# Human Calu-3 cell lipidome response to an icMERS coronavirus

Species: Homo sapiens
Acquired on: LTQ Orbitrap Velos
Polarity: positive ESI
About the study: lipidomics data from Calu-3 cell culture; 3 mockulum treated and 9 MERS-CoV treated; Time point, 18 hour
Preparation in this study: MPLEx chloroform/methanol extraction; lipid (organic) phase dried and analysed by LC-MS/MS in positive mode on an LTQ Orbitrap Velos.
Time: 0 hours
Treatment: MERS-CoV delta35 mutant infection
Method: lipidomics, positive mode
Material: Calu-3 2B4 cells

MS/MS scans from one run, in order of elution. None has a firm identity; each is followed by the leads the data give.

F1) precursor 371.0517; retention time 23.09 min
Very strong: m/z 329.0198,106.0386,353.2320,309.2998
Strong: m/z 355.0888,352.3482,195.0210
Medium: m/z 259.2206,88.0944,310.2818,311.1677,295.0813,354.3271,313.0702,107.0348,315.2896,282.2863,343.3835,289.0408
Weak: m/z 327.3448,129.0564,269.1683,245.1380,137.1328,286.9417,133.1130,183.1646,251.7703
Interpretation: Likely metal adduct ion. This scan alone may not settle the call. Estimated probability 0.76.

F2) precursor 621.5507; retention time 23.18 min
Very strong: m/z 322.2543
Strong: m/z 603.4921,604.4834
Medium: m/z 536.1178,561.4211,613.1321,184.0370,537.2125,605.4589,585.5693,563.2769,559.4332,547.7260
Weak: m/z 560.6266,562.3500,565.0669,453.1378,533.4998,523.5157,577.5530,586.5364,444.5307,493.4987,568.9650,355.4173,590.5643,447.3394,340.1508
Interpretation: Best ion formula, uncertain: C36H74N2NaO4+. This ion alone may not settle the call.

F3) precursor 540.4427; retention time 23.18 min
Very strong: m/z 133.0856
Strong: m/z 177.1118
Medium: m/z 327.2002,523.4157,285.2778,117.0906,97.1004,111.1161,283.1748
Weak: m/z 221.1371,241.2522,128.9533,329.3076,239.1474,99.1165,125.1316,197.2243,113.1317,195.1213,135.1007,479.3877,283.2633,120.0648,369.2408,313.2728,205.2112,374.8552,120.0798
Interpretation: Tentatively CCCCCCCCCCCCCCOCCOCCOCCOCCOCCOCCOCCO or a related isomer (C28H58O8, [M+NH4]+). Likely class: Organooxygen compounds. Estimated probability 0.54.
Annotated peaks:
- m/z 97.1004 C7H13+
- m/z 111.1161 C8H15+
- m/z 117.0906 C6H13O2+
- m/z 283.1748 C12H27O7+
- m/z 285.2778 C18H37O2+
- m/z 327.2002 C14H31O8+
Chance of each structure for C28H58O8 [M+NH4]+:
- 0.54 CCCCCCCCCCCCCCOCCOCCOCCOCCOCCOCCOCCO
- 0.46 none of these

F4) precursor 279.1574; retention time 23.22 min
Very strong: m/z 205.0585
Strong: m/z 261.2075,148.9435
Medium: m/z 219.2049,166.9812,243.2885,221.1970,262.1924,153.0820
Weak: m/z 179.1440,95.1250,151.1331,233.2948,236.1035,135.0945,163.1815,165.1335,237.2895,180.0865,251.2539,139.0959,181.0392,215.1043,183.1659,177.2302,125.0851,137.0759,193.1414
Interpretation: The ion is C16H23O4+. This scan alone may not settle the call. Some main peaks are unassigned, so the spectrum may be mixed.

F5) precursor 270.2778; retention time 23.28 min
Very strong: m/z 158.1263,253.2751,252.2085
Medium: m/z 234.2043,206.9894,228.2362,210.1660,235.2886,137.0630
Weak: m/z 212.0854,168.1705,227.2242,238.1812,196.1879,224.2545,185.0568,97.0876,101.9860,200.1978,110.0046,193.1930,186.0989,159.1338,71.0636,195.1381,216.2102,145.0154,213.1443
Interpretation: Best ion formula, uncertain: C17H36NO+. This scan alone may not settle the call. Some main peaks are unassigned, so the spectrum may be mixed.

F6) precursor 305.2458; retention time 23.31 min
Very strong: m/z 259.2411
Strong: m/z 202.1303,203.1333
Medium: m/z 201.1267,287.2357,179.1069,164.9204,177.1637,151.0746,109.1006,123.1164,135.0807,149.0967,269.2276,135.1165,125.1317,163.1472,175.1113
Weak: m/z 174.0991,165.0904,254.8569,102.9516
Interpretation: Precursor loses H2O to 287.2357, CH2O2 to 259.2411. Fragments with one fitting formula: 163.1472 C12H19+, 135.1165 C10H15+, 125.1317 C9H17+, 123.1164 C9H15+, 109.1006 C8H13+.

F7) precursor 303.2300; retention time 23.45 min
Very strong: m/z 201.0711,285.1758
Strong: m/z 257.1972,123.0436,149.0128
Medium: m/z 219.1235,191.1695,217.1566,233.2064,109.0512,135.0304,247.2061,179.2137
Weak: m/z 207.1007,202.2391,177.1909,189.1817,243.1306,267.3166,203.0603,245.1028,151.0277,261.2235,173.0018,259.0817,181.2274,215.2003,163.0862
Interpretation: Best ion formula, uncertain: C20H31O2+. Some main peaks are unassigned, so the spectrum may be mixed.

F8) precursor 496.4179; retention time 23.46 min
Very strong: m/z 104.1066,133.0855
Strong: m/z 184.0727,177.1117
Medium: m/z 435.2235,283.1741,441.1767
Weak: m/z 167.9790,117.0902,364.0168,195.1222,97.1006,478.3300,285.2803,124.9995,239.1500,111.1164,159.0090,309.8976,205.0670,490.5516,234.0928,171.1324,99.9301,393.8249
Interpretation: Fragments with one fitting formula: 133.0855 C6H13O3+, 104.1066 C5H14NO+. Often a marker: 133.0855 (polyethylene glycol unit), 104.1066 (choline); isomers are possible.

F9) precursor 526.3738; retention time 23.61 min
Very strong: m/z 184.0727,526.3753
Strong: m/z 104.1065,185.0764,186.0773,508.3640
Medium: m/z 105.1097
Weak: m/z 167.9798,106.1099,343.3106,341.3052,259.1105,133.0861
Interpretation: The ion is C26H55NO7P+. Likely class: Glycerophospholipids. The selected precursor is its M+2 isotope peak. Estimated probability 0.91.

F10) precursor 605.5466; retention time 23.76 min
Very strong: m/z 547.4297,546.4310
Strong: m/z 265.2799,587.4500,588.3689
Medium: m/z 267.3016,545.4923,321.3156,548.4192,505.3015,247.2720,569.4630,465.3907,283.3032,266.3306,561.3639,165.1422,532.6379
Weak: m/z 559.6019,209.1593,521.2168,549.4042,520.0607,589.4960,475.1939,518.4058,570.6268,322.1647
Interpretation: The ion is C39H73O4+. This scan alone may not settle the call. Some main peaks are unassigned, so the spectrum may be mixed.

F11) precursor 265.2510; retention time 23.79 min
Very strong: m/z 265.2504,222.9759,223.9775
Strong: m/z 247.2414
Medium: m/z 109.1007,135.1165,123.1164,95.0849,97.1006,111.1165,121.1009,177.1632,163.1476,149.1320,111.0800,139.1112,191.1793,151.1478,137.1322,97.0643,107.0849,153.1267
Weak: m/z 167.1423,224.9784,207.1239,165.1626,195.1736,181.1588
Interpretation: The ion is C18H33O+. Likely class: Fatty Acyls. Estimated probability 1.00.
Annotated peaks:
- m/z 95.0849 C7H11+
- m/z 97.0643 C6H9O+
- m/z 97.1006 C7H13+
- m/z 107.0849 C8H11+
- m/z 109.1007 C8H13+
- m/z 111.0800 C7H11O+
- m/z 111.1165 C8H15+
- m/z 121.1009 C9H13+
- m/z 123.1164 C9H15+
- m/z 135.1165 C10H15+
- m/z 137.1322 C10H17+
- m/z 139.1112 C9H15O+
- m/z 149.1320 C11H17+
- m/z 151.1478 C11H19+
- m/z 153.1267 C10H17O+
- m/z 163.1476 C12H19+
- m/z 165.1626 C12H21+
- m/z 167.1423 C11H19O+ loss of C7H14
- m/z 177.1632 C13H21+ loss of C5H12O
- m/z 181.1588 C12H21O+ loss of C6H12
- m/z 191.1793 C14H23+ loss of C4H10O
- m/z 195.1736 C13H23O+ loss of C5H10
- m/z 247.2414 C18H31+ loss of H2O
- m/z 265.2504 precursor

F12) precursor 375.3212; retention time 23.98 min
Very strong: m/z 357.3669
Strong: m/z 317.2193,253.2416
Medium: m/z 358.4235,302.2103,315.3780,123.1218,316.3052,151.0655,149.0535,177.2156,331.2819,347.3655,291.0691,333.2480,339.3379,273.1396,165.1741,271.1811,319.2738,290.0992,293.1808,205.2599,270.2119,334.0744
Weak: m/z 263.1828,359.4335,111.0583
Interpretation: Best ion formula, uncertain: C23H44NaO2+. This ion alone may not settle the call.

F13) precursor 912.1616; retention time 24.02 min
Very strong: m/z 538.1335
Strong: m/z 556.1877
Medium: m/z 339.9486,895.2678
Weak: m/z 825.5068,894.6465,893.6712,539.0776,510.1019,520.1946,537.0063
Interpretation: [M+H]+ of C27H44N7O20P3S; best candidate, uncertain: 3-Hydroxy-3-methylglutaryl-CoA, CC(O)(CC(=O)O)CC(=O)SCCNC(=O)CCNC(=O)C(O)C(C)(C)COP(=O)(O)OP(=O)(O)OCC1OC(n2cnc3c(N)ncnc32)C(O)C1OP(=O)(O)O. This scan alone may not settle the call. Estimated probability 0.51.
Chance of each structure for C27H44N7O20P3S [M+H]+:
- 0.51 3-Hydroxy-3-methylglutaryl-CoA, CC(O)(CC(=O)O)CC(=O)SCCNC(=O)CCNC(=O)C(O)C(C)(C)COP(=O)(O)OP(=O)(O)OCC1OC(n2cnc3c(N)ncnc32)C(O)C1OP(=O)(O)O
- 0.07 3-Hydroxyadipyl-CoA, CC(C)(COP(=O)(O)OP(=O)(O)OCC1OC(n2cnc3c(N)ncnc32)C(O)C1OP(=O)(O)O)C(O)C(=O)NCCC(=O)NCCSC(=O)CC(O)CCC(=O)O
- 0.03 2-hydroxyadipoyl-CoA, CC(C)(COP(=O)(O)OP(=O)(O)OCC1OC(n2cnc3c(N)ncnc32)C(O)C1OP(=O)(O)O)C(O)C(=O)NCCC(=O)NCCSC(=O)C(O)CCCC(=O)O
- 0.03 CC(O)(CCC(=O)SCCNC(=O)CCNC(=O)C(O)C(C)(C)COP(=O)(O)OP(=O)(O)OCC1OC(n2cnc3c(N)ncnc32)C(O)C1OP(=O)(O)O)C(=O)O
- 0.36 none of these

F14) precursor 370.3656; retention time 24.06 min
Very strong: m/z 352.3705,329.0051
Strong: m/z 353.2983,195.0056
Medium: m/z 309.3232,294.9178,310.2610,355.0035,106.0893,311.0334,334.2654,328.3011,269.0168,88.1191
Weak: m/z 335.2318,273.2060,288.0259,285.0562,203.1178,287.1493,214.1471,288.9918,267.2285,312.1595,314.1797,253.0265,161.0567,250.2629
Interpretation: Best ion formula, uncertain: C23H48NO2+. Some main peaks are unassigned, so the spectrum may be mixed.

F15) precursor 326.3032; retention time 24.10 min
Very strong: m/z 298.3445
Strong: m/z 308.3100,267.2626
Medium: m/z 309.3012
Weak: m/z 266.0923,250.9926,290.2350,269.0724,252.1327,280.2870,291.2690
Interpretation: Best ion formula, uncertain: C20H40NO2+. This scan alone may not settle the call. Some main peaks are unassigned, so the spectrum may be mixed.

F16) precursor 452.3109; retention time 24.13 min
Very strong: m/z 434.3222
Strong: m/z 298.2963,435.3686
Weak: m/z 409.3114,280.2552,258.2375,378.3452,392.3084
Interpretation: The ion is C22H47NO6P+. This scan alone may not settle the call. Some main peaks are unassigned, so the spectrum may be mixed.

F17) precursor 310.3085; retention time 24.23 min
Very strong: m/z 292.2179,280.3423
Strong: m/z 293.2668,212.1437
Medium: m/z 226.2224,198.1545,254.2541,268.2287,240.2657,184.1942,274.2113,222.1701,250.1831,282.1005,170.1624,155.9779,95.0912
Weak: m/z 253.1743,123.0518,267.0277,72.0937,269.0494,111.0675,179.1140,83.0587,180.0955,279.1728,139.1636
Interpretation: Best ion formula, uncertain: C20H40NO+. This scan alone may not settle the call. Some main peaks are unassigned, so the spectrum may be mixed.

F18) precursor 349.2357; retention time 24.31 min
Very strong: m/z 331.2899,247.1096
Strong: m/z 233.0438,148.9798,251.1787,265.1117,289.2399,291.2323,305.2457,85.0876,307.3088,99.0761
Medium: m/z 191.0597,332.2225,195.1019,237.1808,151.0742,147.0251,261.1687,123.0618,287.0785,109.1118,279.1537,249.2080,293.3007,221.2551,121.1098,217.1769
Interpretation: Best ion formula, uncertain: C21H33O4+. Some main peaks are unassigned, so the spectrum may be mixed.

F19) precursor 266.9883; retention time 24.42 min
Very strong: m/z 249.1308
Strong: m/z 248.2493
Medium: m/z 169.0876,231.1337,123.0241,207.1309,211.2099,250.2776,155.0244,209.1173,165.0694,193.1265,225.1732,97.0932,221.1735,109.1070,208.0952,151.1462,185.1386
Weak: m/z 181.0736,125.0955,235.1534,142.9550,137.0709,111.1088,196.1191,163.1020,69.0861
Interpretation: Likely inorganic or metal-containing ion. This scan alone may not settle the call. Estimated probability 0.78.
